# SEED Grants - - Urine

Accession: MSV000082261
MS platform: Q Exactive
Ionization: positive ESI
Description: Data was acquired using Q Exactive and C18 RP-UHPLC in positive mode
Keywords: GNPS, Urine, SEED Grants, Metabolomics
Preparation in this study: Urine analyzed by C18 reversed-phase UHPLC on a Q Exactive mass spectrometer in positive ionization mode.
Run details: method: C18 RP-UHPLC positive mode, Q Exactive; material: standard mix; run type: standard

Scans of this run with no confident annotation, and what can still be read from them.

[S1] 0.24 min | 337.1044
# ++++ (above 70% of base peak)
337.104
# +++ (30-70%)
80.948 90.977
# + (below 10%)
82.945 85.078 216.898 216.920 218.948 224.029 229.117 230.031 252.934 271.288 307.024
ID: Tentative composition C18H18NaO5+. This ion alone may not settle the call.

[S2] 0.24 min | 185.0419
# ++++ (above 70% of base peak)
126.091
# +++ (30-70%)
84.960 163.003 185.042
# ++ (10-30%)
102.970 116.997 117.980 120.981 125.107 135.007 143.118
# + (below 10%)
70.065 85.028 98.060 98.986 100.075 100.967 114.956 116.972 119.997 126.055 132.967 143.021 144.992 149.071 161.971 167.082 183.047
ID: Tentative composition C6H10NaO5+. A better scan would help confirm this. Much of the strong signal is not assigned to this ion.

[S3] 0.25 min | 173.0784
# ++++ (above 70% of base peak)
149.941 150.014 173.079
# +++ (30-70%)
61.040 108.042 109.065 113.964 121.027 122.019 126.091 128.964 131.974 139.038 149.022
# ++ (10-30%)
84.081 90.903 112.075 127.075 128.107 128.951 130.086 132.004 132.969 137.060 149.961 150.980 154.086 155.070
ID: Likely inorganic or metal-containing ion. A better scan would help confirm this.

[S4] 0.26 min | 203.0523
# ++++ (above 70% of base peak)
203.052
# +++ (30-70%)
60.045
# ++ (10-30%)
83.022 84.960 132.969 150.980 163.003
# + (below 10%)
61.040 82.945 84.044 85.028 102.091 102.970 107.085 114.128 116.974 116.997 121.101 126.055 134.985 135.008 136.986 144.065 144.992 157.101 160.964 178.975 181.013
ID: Tentative composition C6H12NaO6+. This ion alone may not settle the call. Much of the strong signal is not assigned to this ion.

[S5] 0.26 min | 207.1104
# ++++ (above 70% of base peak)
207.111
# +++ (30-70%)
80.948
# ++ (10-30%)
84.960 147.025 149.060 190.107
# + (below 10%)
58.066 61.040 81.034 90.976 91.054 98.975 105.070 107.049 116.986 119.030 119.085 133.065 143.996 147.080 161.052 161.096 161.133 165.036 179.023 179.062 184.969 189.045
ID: Tentative composition C9H16N2NaO2+. This ion alone may not settle the call.

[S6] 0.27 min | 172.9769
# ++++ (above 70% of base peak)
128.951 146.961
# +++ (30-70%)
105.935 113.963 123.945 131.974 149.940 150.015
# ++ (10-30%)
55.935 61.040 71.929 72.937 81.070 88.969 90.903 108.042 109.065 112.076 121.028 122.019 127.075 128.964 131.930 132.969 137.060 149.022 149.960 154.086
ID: Likely inorganic or metal-containing ion.

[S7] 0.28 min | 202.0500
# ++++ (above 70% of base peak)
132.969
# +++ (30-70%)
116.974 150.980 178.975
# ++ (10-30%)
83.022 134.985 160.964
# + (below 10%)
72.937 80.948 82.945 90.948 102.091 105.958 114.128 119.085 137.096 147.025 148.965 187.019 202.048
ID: Unknown.

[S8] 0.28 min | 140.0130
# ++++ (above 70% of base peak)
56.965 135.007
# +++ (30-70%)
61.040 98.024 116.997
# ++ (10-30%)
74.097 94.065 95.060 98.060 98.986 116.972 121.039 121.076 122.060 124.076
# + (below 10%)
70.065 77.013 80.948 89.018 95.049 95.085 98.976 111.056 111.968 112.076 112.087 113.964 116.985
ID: Unknown.

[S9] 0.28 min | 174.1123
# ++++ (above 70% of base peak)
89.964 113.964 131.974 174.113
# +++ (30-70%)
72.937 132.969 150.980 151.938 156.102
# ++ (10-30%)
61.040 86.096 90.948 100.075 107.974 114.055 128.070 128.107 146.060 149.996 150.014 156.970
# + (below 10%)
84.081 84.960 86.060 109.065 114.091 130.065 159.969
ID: The ion is C8H16NO3+. A better scan would help confirm this. Much of the strong signal is not assigned to this ion.

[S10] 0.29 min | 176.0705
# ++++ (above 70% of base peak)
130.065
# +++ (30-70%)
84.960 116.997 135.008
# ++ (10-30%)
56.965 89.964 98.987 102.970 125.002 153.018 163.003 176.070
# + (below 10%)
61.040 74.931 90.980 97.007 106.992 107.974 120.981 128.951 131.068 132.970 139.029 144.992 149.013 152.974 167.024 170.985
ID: Tentatively Indole-3-acetic acid, O=C(O)Cc1c[nH]c2ccccc12 (C10H9NO2, [M+H]+). Much of the strong signal is not assigned to this ion.

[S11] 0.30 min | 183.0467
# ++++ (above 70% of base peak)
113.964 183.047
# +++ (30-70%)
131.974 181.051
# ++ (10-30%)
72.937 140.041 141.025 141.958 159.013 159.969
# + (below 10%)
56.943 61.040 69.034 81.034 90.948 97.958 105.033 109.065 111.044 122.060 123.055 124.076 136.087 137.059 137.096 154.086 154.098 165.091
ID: Reads as iron adduct ion (FeC8H15O+).

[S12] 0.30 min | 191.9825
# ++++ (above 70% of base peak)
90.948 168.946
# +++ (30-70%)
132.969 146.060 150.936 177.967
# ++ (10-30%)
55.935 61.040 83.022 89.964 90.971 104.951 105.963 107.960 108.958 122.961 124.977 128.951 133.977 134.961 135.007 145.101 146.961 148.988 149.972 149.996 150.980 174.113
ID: Likely inorganic or metal-containing ion.

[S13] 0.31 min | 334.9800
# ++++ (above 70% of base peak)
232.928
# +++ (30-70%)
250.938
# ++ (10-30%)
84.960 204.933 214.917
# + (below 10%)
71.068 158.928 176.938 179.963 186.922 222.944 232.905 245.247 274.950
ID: Likely inorganic or metal-containing ion.

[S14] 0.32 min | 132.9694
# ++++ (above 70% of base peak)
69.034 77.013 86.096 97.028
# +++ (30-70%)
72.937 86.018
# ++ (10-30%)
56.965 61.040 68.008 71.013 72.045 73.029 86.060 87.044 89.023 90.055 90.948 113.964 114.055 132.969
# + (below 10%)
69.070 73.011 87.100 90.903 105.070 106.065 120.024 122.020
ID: Unknown.

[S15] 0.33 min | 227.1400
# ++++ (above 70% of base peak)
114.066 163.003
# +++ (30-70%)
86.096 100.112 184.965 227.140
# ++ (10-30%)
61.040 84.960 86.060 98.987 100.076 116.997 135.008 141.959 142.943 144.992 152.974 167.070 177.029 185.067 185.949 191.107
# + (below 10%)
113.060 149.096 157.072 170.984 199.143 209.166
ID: Fragments with one fitting formula: 149.096 C10H13O+, 113.060 C6H9O2+, 100.112 C6H14N+, 100.076 C5H10NO+, 86.096 C5H12N+, 86.060 C4H8NO+. Often a marker: 86.096 (leucine or isoleucine immonium); isomers are possible.

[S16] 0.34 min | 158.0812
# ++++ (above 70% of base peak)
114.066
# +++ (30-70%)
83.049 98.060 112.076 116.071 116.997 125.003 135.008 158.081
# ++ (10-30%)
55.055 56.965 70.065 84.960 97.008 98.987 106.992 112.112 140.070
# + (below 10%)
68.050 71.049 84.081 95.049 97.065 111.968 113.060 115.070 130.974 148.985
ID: Likely formula C7H11NO3 ([M+H]+, ion C7H12NO3+).

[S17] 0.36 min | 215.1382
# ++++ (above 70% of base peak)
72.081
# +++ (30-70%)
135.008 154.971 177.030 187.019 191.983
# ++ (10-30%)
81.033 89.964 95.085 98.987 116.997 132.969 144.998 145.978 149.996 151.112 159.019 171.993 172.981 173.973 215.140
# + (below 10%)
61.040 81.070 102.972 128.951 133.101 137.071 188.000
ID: Tentative composition C10H19N2O3+. A better scan would help confirm this. Much of the strong signal is not assigned to this ion.

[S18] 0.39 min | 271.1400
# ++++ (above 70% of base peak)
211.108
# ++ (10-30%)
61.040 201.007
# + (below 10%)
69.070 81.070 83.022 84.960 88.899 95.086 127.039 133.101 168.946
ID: Fragments with one fitting formula: 133.101 C10H13+, 95.086 C7H11+, 81.070 C6H9+, 69.070 C5H9+. Ranked ion formulas (unconfirmed): C11H19N4O4+, score 0.36.

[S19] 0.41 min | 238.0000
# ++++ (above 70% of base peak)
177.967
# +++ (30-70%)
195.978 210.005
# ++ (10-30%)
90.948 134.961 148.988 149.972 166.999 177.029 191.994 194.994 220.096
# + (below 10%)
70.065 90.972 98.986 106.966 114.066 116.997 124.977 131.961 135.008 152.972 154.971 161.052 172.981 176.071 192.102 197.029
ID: Likely inorganic or metal-containing ion.
